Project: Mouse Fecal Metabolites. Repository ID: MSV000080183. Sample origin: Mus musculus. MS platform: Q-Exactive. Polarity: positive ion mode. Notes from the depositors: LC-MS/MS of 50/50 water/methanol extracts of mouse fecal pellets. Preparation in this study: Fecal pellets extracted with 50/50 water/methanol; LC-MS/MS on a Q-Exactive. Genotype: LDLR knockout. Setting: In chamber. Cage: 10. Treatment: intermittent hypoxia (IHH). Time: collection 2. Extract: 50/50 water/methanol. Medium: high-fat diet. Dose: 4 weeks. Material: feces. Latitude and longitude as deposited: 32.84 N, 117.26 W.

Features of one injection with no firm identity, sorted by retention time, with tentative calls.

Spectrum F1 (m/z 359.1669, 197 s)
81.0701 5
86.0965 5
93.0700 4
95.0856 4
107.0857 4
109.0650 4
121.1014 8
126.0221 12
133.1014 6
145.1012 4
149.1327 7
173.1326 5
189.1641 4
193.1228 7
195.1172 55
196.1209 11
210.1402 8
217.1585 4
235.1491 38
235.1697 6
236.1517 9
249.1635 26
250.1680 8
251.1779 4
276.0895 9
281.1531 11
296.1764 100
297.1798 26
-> Ion formula probably C21H27O3S+.
Annotated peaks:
  296.1764 C20H24O2+•
  281.1531 C19H21O2+ (loss of C2H6OS)
  249.1635 C19H21+
  235.1697 C15H23O2+
  235.1491 C18H19+
  217.1585 C15H21O+
  195.1172 C15H15+
  193.1228 C12H17O2+
  173.1326 C13H17+
  149.1327 C11H17+
  133.1014 C10H13+
  121.1014 C9H13+
  109.0650 C7H9O+
  95.0856 C7H11+
  93.0700 C7H9+
  81.0701 C6H9+

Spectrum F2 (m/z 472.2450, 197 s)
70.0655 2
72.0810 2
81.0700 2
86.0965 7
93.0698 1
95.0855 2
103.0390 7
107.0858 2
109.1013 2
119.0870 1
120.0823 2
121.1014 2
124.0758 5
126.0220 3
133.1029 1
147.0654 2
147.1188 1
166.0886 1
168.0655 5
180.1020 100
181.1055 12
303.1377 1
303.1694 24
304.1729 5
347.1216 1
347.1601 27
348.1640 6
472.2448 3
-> Fragments with one fitting formula: 103.0390 C4H7O3+, 86.0965 C5H12N+. No confident formula. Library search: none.

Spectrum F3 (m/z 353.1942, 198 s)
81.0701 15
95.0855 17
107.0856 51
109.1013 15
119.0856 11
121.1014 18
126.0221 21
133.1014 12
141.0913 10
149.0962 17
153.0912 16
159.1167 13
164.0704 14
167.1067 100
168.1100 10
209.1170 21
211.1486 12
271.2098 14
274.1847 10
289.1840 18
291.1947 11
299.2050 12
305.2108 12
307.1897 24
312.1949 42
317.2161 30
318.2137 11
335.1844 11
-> Ion formula probably C19H29O6+. A better scan would help confirm this.
Annotated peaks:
  335.1844 C19H27O5+ (loss of H2O)
  312.1949 C17H28O5+•
  307.1897 C18H27O4+ (loss of CH2O2)
  291.1947 C18H27O3+ (loss of CH2O3)
  211.1486 C16H19+
  209.1170 C12H17O3+
  167.1067 C10H15O2+
  159.1167 C12H15+
  153.0912 C9H13O2+
  149.0962 C10H13O+
  141.0913 C8H13O2+
  133.1014 C10H13+
  121.1014 C9H13+
  119.0856 C9H11+
  109.1013 C8H13+
  107.0856 C8H11+
  95.0855 C7H11+
  81.0701 C6H9+

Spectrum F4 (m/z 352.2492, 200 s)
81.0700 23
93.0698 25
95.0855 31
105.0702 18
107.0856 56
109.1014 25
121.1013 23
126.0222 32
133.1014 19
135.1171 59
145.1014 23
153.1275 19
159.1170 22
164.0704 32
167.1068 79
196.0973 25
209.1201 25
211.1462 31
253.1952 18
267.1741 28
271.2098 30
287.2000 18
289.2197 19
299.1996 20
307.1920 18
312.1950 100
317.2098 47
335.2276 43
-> Composition C20H34NO4+; not identified further.
Annotated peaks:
  317.2098 C20H29O3+ (loss of H2O + NH3)
  307.1920 C18H27O4+ (loss of C2H7N)
  299.1996 C20H27O2+ (loss of 2 H2O + NH3)
  287.2000 C19H27O2+ (loss of CH7NO2)
  267.1741 C19H23O+ (loss of CH11NO3)
  253.1952 C19H25+ (loss of CH9NO4)
  196.0973 C10H14NO3+
  167.1068 C10H15O2+
  164.0704 C9H10NO2+
  159.1170 C12H15+
  153.1275 C10H17O+
  145.1014 C11H13+
  135.1171 C10H15+
  133.1014 C10H13+
  121.1013 C9H13+
  109.1014 C8H13+
  107.0856 C8H11+
  105.0702 C8H9+
  95.0855 C7H11+
  93.0698 C7H9+
  81.0700 C6H9+

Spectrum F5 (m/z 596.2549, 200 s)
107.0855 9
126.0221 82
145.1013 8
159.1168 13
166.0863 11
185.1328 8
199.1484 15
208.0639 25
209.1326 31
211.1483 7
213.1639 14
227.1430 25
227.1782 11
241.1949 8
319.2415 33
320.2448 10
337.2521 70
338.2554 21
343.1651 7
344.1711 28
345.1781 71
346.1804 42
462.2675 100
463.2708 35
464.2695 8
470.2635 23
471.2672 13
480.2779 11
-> Tentatively 3-Sulfocholyltaurine, CC(CCC(=O)NCCS(=O)(=O)O)C1CCC2C3C(O)CC4CC(OS(=O)(=O)O)CCC4(C)C3CC(O)C12C or a related isomer (C26H45NO10S2, [M+H]+).
Annotated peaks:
  480.2779 C22H42NO10+
  462.2675 C22H40NO9+
  337.2521 C24H33O+
  319.2415 C24H31+
  241.1949 C18H25+
  227.1782 C17H23+
  227.1430 C16H19O+
  213.1639 C16H21+
  211.1483 C16H19+
  209.1326 C16H17+
  208.0639 C7H14NO4S+
  199.1484 C15H19+
  185.1328 C14H17+
  166.0863 C9H12NO2+
  159.1168 C12H15+
  145.1013 C11H13+
  126.0221 C2H8NO3S+
  107.0855 C8H11+
Candidates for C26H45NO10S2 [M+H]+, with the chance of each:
  3-Sulfocholyltaurine, CC(CCC(=O)NCCS(=O)(=O)O)C1CCC2C3C(O)CC4CC(OS(=O)(=O)O)CCC4(C)C3CC(O)C12C: 0.14
  CC(CCC(=O)NCCS(=O)(=O)O)C1CCC2C3C(OS(=O)(=O)O)CC4CC(O)CCC4(C)C3CC(O)C12C: 0.06
  CC(CCC(=O)NCCS(=O)(=O)O)C1CCC2C3C(OS(=O)(=O)O)C(O)C4CC(O)CCC4(C)C3CCC12C: 0.03
  something else: 0.77

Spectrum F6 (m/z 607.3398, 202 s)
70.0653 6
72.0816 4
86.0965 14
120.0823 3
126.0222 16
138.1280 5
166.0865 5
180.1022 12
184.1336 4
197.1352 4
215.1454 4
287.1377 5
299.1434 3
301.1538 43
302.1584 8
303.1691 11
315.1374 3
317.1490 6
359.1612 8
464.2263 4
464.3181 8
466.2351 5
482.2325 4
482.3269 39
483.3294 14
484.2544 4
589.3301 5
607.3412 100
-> Neutral losses: H2O to 589.3301. Fragments with one fitting formula: 138.1280 C9H16N+, 86.0965 C5H12N+, 72.0816 C4H10N+, 70.0653 C4H8N+. Candidate ion formulas, none certain: C32H51N2O7S+ (93% of fragment height). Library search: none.

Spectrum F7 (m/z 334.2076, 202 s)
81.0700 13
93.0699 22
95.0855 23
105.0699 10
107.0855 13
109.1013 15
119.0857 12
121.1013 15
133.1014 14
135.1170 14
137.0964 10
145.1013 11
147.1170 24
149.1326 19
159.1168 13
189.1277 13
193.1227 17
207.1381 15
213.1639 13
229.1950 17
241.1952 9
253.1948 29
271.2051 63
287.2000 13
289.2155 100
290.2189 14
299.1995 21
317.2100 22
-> Ion formula probably C20H29O4+. The selected precursor is its M+1 isotope peak.

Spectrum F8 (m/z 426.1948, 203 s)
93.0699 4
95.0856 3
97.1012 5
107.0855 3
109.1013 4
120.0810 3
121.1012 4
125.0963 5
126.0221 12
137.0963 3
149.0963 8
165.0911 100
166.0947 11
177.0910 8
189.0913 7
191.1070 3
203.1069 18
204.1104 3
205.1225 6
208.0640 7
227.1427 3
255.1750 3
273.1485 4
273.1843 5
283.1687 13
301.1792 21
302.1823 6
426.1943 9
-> C21H32NO6S+; most likely C21H31NO6S as [M+H]+. No structure assigned.
Annotated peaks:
  426.1943 C21H32NO6S+ (precursor)
  301.1792 C19H25O3+
  283.1687 C19H23O2+
  273.1843 C18H25O2+
  208.0640 C7H14NO4S+
  205.1225 C13H17O2+
  203.1069 C13H15O2+
  189.0913 C12H13O2+
  177.0910 C11H13O2+
  165.0911 C10H13O2+
  149.0963 C10H13O+
  126.0221 C2H8NO3S+
  125.0963 C8H13O+
  97.1012 C7H13+
  93.0699 C7H9+

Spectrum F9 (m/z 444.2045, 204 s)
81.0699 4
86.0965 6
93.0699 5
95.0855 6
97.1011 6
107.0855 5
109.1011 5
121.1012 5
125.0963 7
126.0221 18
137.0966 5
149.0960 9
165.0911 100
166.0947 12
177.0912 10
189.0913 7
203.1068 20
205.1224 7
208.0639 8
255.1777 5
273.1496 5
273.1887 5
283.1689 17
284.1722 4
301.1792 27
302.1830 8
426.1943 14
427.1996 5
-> Neutral losses: H2O to 426.1943. Fragments with one fitting formula: 137.0966 C9H13O+, 121.1012 C9H13+, 107.0855 C8H11+, 97.1011 C7H13+, 95.0855 C7H11+, 93.0699 C7H9+, 86.0965 C5H12N+. No confident formula. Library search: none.

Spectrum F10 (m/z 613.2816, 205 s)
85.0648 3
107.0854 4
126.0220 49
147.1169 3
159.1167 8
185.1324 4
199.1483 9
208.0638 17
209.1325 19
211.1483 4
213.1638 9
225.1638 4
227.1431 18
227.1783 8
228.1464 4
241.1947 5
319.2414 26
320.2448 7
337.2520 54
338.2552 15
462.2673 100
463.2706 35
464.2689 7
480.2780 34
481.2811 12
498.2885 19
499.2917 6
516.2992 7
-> Tentatively 3-Sulfocholyltaurine, CC(CCC(=O)NCCS(=O)(=O)O)C1CCC2C3C(O)CC4CC(OS(=O)(=O)O)CCC4(C)C3CC(O)C12C or a related isomer (C26H45NO10S2, [M+NH4]+).
Annotated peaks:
  516.2992 C26H46NO7S+ (loss of H3NO3S)
  480.2780 C22H42NO10+
  462.2673 C22H40NO9+
  241.1947 C18H25+
  227.1783 C17H23+
  227.1431 C16H19O+
  213.1638 C16H21+
  211.1483 C16H19+
  208.0638 C7H14NO4S+
  199.1483 C15H19+
  185.1324 C14H17+
  159.1167 C12H15+
  126.0220 C2H8NO3S+
  107.0854 C8H11+
Candidates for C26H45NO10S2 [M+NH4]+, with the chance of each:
  3-Sulfocholyltaurine, CC(CCC(=O)NCCS(=O)(=O)O)C1CCC2C3C(O)CC4CC(OS(=O)(=O)O)CCC4(C)C3CC(O)C12C: 0.28
  CC(CCC(=O)NCCS(=O)(=O)O)C1CCC2C3C(OS(=O)(=O)O)CC4CC(O)CCC4(C)C3CC(O)C12C: 0.14
  CC(CCC(=O)NCCS(=O)(=O)O)C1CCC2C3C(O)CC4CC(O)CCC4(C)C3CC(OS(=O)(=O)O)C12C (in silico): 0.03
  something else: 0.55

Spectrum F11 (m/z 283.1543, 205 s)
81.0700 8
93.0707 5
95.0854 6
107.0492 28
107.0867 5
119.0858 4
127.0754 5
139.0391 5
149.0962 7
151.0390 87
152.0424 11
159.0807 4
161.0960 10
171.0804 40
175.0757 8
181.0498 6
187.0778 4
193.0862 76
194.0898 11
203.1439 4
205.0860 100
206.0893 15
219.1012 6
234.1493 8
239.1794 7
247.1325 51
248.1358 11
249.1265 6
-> C15H23O5+; most likely C15H22O5 as [M+H]+. No structure assigned.
Annotated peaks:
  247.1325 C15H19O3+ (loss of 2 H2O)
  219.1012 C13H15O3+ (loss of C2H8O2)
  205.0860 C12H13O3+ (loss of C3H10O2)
  203.1439 C14H19O+ (loss of CH4O4)
  193.0862 C11H13O3+ (loss of C4H10O2)
  181.0498 C9H9O4+
  171.0804 C12H11O+
  161.0960 C11H13O+
  151.0390 C8H7O3+
  149.0962 C10H13O+
  139.0391 C7H7O3+
  127.0754 C7H11O2+
  119.0858 C9H11+
  107.0867 C8H11+
  107.0492 C7H7O+
  95.0854 C7H11+
  93.0707 C7H9+
  81.0700 C6H9+

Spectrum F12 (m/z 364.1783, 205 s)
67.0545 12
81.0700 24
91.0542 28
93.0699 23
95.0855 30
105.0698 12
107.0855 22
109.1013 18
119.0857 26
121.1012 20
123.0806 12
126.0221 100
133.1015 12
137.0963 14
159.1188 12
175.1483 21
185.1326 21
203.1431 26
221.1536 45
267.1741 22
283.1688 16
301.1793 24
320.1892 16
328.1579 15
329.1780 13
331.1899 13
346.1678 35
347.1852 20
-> Tentatively the lipid FA 14:2;O2 amide of taurine (C16H29NO6S, [M+H]+).
Annotated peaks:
  346.1678 C16H28NO5S+ (loss of H2O)
  328.1579 C16H26NO4S+ (loss of 2 H2O)
  320.1892 C15H30NO4S+ (loss of CO2)
  221.1536 C14H21O2+
  203.1431 C14H19O+
  185.1326 C14H17+
  175.1483 C13H19+
  137.0963 C9H13O+
  133.1015 C10H13+
  126.0221 C2H8NO3S+
  123.0806 C8H11O+
  121.1012 C9H13+
  119.0857 C9H11+
  109.1013 C8H13+
  107.0855 C8H11+
  105.0698 C8H9+
  95.0855 C7H11+
  93.0699 C7H9+
  91.0542 C7H7+
  81.0700 C6H9+
  67.0545 C5H7+

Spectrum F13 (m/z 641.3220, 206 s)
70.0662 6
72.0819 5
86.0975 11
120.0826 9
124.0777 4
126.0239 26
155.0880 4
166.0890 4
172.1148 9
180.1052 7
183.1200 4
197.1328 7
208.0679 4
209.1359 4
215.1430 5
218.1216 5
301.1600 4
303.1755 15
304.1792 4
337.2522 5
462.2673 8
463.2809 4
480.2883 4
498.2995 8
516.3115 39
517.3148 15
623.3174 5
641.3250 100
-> Fragments with one fitting formula: 86.0975 C5H12N+, 72.0819 C4H10N+, 70.0662 C4H8N+. No confident formula. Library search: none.

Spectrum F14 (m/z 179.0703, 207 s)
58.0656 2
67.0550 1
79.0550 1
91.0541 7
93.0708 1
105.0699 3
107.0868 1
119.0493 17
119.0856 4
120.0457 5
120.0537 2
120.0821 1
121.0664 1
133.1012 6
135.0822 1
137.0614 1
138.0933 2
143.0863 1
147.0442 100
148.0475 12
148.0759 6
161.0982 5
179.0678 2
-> [M+H]+ of C10H10O3; best candidate, uncertain: Methyl 4-hydroxycinnamate, COC(=O)C=Cc1ccc(O)cc1.
Annotated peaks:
  147.0442 C9H7O2+ (loss of CH4O)
  119.0493 C8H7O+ (loss of C2H4O2)
  91.0541 C7H7+ (loss of C3H4O3)
Candidates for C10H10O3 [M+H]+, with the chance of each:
  Methyl 4-hydroxycinnamate, COC(=O)C=Cc1ccc(O)cc1: 0.65
  methyl (2E)-3-(3-hydroxyphenyl)acrylate, COC(=O)C=Cc1cccc(O)c1: 0.04
  something else: 0.31

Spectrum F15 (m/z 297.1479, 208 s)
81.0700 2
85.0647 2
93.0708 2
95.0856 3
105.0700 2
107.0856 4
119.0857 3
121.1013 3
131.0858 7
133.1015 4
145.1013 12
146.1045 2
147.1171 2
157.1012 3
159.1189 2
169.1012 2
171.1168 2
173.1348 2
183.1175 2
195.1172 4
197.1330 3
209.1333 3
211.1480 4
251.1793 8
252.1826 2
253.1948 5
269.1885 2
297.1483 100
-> Ion formula probably C19H21O3+.
Annotated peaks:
  297.1483 C19H21O3+ (precursor)
  211.1480 C16H19+ (loss of C3H2O3)
  209.1333 C16H17+ (loss of C3H4O3)
  197.1330 C15H17+
  195.1172 C15H15+
  183.1175 C14H15+
  171.1168 C13H15+
  169.1012 C13H13+
  157.1012 C12H13+
  147.1171 C11H15+
  145.1013 C11H13+
  133.1015 C10H13+
  131.0858 C10H11+
  121.1013 C9H13+
  119.0857 C9H11+
  107.0856 C8H11+
  105.0700 C8H9+
  95.0856 C7H11+
  93.0708 C7H9+
  85.0647 C5H9O+
  81.0700 C6H9+

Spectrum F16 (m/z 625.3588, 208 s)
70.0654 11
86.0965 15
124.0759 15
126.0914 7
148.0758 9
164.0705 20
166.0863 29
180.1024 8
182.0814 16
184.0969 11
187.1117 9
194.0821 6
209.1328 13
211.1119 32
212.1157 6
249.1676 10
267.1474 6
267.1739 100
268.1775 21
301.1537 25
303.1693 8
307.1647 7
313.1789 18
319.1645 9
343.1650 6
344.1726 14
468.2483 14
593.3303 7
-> Fragments with one fitting formula: 86.0965 C5H12N+, 70.0654 C4H8N+. No confident formula. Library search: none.

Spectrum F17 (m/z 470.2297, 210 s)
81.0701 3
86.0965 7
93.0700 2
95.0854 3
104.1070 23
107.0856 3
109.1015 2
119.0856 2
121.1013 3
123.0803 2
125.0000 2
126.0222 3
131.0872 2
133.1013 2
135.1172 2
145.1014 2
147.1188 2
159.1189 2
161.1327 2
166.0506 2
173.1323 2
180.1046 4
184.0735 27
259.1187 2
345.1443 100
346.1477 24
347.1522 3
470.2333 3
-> Fragments with one fitting formula: 104.1070 C5H14NO+, 86.0965 C5H12N+. No confident formula. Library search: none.

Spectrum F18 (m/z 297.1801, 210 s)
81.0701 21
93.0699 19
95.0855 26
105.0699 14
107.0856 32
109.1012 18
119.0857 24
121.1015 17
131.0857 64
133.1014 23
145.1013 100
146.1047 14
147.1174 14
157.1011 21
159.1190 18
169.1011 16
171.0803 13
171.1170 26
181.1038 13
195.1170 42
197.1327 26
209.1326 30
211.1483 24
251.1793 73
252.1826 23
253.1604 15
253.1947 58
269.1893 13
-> Fragments with one fitting formula: 147.1174 C11H15+, 145.1013 C11H13+, 133.1014 C10H13+, 131.0857 C10H11+, 121.1015 C9H13+, 119.0857 C9H11+, 109.1012 C8H13+, 107.0856 C8H11+, 105.0699 C8H9+, 95.0855 C7H11+, 93.0699 C7H9+, 81.0701 C6H9+. No confident formula. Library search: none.

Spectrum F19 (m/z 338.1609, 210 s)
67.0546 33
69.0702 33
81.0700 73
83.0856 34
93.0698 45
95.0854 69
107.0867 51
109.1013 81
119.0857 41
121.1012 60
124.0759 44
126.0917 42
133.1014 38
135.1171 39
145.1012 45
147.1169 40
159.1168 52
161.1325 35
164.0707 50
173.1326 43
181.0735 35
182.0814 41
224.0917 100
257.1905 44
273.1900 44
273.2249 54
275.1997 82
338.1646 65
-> Ion formula probably C14H28NO6S+. The call may need more than this one scan.
Annotated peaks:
  338.1646 C14H28NO6S+ (precursor)
  224.0917 C11H14NO4+
  182.0814 C9H12NO3+
  181.0735 C9H11NO3+•
  173.1326 C13H17+
  164.0707 C9H10NO2+
  161.1325 C12H17+
  159.1168 C12H15+
  147.1169 C11H15+
  145.1012 C11H13+
  135.1171 C10H15+
  133.1014 C10H13+
  126.0917 C7H12NO+
  124.0759 C7H10NO+
  121.1012 C9H13+
  119.0857 C9H11+
  109.1013 C8H13+
  95.0854 C7H11+
  93.0698 C7H9+
  83.0856 C6H11+
  81.0700 C6H9+
  69.0702 C5H9+
  67.0546 C5H7+
